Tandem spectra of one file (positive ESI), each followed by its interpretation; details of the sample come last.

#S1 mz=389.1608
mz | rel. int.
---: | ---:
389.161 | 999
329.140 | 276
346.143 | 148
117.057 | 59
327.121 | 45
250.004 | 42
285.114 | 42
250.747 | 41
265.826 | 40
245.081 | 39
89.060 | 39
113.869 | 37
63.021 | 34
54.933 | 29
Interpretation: By mass alone: 89.060 C4H9O2+. Retention 723 s.

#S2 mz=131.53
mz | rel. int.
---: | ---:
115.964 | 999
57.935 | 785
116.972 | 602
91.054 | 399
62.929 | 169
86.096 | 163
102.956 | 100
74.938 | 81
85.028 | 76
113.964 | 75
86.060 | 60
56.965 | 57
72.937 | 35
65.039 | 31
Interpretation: No annotation. Retention 726 s.

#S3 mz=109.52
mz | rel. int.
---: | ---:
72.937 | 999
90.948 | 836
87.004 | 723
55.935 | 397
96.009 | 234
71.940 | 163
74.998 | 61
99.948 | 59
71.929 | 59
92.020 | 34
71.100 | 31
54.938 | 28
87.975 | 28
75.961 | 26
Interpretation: Reads as inorganic or metal-containing ion. (p = 0.80). Retention 725 s.

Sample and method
Instrument: Q Exactive
Material: metabolite standard mixture 2 (amino acids, organic acids, sugars, lactones, carnitine, choline)
Method: MS/MS fragmentation, positive mode
Run type: standard
Project: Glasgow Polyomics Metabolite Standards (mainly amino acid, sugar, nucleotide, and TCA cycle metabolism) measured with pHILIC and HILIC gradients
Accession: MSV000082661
